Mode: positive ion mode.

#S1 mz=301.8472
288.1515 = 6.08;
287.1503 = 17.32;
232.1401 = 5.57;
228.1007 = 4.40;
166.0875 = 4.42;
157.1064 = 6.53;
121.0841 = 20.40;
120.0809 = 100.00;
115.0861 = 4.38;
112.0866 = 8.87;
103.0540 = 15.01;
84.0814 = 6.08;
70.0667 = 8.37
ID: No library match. No confident formula. Observed at 163 s.

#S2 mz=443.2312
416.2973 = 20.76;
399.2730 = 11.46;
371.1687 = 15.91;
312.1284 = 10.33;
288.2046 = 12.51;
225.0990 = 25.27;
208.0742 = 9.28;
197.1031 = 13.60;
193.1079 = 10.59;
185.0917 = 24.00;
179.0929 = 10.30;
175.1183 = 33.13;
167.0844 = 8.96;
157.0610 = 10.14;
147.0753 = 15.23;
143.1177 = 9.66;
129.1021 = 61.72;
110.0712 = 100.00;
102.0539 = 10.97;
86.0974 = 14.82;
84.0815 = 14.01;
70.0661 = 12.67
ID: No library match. No confident formula. Fragments with one fitting formula: 157.0610 C6H9N2O3+, 143.1177 C7H15N2O+, 129.1021 C6H13N2O+, 110.0712 C5H8N3+. Observed at 169 s.

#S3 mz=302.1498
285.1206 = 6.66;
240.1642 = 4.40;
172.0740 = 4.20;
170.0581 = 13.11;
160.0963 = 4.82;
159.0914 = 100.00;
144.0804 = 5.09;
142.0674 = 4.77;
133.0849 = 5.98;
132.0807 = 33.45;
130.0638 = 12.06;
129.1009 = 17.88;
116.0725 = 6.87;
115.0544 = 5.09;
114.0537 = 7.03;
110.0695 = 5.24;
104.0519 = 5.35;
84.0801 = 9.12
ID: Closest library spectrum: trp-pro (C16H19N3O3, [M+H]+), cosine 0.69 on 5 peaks; too weak to name it. Tentative formulas, best first: C16H20N3O3+ (47% of fragment height). If right, neutral C16H19N3O3, [M+H]+. Assuming C16H20N3O3+: main product ions: 159.0914 C10H11N2+, 132.0807 C9H10N+, 115.0544 C9H7+, 84.0801 C5H10N+. Observed at 170 s.

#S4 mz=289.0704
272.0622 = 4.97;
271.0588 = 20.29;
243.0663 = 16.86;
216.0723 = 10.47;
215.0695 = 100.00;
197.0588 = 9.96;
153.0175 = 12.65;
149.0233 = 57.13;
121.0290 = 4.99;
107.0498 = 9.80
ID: Peaks explained: 271.0588 C15H11O5+, 215.0695 C13H11O3+, 197.0588 C13H9O2+, 153.0175 C7H5O4+, 149.0233 C8H5O3+, 107.0498 C7H7O+. [M+H]+ of C15H12O6; probably Dihydrokaempferol, O=C1c2c(O)cc(O)cc2OC(c2ccc(O)cc2)C1O or a near isomer. (p = 0.70). Observed at 173 s.

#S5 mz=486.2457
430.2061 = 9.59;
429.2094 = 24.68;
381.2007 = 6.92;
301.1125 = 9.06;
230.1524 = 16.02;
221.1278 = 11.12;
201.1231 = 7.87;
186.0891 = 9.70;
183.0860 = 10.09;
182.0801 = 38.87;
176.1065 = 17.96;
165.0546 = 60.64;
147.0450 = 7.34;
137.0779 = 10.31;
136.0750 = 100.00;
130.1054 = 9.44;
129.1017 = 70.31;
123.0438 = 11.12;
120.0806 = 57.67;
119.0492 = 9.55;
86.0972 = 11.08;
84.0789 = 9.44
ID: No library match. No confident formula. Fragments with one fitting formula: 129.1017 C6H13N2O+, 123.0438 C7H7O2+, 120.0806 C8H10N+. Observed at 174 s.

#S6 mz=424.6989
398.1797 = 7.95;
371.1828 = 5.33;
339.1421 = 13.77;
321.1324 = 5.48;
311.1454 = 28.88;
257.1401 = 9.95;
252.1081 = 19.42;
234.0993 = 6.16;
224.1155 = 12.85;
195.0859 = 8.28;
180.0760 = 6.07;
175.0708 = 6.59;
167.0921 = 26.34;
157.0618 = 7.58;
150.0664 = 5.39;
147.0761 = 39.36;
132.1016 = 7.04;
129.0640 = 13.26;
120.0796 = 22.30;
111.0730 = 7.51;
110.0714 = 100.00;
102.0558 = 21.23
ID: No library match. No confident formula. Fragments with one fitting formula: 147.0761 C5H11N2O3+, 132.1016 C6H14NO2+, 110.0714 C5H8N3+. Observed at 180 s.

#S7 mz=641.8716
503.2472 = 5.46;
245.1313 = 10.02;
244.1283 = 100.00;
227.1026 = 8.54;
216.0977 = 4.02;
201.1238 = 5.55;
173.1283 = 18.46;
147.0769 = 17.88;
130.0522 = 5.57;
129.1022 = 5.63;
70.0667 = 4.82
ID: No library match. No confident formula. Fragments with one fitting formula: 173.1283 C8H17N2O2+, 129.1022 C6H13N2O+. Observed at 194 s.

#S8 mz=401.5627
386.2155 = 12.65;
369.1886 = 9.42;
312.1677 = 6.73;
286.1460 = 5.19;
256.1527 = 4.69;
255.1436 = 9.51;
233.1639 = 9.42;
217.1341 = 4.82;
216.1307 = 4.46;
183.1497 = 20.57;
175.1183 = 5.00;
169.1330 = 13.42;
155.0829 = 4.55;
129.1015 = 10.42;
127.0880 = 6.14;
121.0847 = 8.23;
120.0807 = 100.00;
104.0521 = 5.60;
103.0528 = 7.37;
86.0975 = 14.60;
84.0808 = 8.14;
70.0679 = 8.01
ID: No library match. No confident formula. Fragments with one fitting formula: 169.1330 C9H17N2O+, 120.0807 C8H10N+, 84.0808 C5H10N+. Observed at 196 s.

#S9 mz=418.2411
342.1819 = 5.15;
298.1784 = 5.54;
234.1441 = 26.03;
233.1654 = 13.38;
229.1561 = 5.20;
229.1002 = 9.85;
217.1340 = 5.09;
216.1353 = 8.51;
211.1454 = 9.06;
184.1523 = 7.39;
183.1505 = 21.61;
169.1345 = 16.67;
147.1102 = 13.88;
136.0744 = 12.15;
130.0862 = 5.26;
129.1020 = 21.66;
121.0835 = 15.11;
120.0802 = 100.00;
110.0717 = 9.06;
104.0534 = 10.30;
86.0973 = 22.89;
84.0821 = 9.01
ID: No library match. No confident formula. Fragments with one fitting formula: 130.0862 C6H12NO2+, 129.1020 C6H13N2O+, 120.0802 C8H10N+. Observed at 207 s.

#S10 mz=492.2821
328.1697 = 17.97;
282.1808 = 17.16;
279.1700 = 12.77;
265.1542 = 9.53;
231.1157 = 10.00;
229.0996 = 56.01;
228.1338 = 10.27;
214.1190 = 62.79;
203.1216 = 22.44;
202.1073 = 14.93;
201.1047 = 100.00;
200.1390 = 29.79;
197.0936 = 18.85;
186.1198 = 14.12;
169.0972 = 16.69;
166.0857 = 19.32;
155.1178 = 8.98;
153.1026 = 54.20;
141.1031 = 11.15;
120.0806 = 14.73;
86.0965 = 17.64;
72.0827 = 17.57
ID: Likely formula C24H37N5O6 ([M+H]+, ion C24H38N5O6+). Likely class: Polypeptides. A better scan would help confirm this. (p = 0.82). Observed at 212 s.
Ranked candidates for C24H37N5O6 [M+H]+: CCC(C)C(NC(=O)C(NC(=O)C(CC(N)=O)NC(=O)C(N)Cc1ccccc1)C(C)C)C(=O)O (in silico) (7%); CC(C)CC(NC(=O)C(NC(=O)C(CC(N)=O)NC(=O)C(N)Cc1ccccc1)C(C)C)C(=O)O (in silico) (6%); other (87%)

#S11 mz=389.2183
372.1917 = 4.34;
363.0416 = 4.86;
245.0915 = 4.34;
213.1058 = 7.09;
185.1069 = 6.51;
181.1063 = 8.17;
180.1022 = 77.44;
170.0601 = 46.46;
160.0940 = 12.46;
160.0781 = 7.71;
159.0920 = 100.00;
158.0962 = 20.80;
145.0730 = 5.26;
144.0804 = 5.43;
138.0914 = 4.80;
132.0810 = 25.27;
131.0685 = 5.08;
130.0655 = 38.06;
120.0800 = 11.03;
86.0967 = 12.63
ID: Fragments: 180.1022 C10H14NO2+, 170.0601 C11H8NO+, 159.0920 C10H11N2+, 158.0962 C11H12N+, 132.0810 C9H10N+, 130.0655 C9H8N+. Tentatively CC(C)CC(N)C(=O)NC(C)C(=O)NC(Cc1c[nH]c2ccccc12)C(=O)O or a related isomer (C20H28N4O4, [M+H]+). (p = 0.52). Observed at 215 s.

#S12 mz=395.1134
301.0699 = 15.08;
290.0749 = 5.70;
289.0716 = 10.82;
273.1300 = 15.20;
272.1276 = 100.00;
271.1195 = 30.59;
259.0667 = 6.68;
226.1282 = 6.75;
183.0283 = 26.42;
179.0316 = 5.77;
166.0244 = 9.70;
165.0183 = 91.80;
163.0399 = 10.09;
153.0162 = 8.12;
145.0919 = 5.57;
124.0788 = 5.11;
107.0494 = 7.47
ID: Tentative composition C22H19O7+. A better scan would help confirm this. Observed at 282 s.

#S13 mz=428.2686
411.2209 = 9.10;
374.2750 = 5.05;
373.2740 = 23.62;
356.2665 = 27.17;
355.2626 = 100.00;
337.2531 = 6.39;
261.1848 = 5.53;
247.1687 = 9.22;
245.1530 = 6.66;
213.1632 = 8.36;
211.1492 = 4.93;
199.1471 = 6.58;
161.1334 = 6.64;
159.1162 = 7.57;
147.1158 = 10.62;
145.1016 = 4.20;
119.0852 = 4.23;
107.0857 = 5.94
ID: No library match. No confident formula. Fragments with one fitting formula: 159.1162 C12H15+, 107.0857 C8H11+. Observed at 312 s.

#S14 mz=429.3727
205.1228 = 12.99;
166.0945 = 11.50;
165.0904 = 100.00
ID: Peaks explained: 205.1228 C13H17O2+, 165.0904 C10H13O2+. Likely formula C29H48O2 ([M+H]+, ion C29H49O2+). Likely class: Prenol lipids. (p = 0.84). Observed at 537 s.
Ranked candidates for C29H48O2 [M+H]+: Cc1c(C)c2c(c(C)c1O)CCC(C)(C=CCC(C)CCCC(C)CCCC(C)C)O2 (19%); Cc1c(C)c2c(c(C)c1O)CCC(C)(CCCC(C)CCCC(C)CCC1CC1C)O2 (5%); C=C(C)C(CCC(C)CCCC(C)C)CCC1(C)CCc2c(C)c(O)c(C)c(C)c2O1 (4%); CCCCCCCCCCCCCC=CCC1(C)CCc2c(C)c(O)c(C)c(C)c2O1 (3%); other (69%)

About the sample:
Organism or sample type: Mus musculus
MS platform: impact
Method: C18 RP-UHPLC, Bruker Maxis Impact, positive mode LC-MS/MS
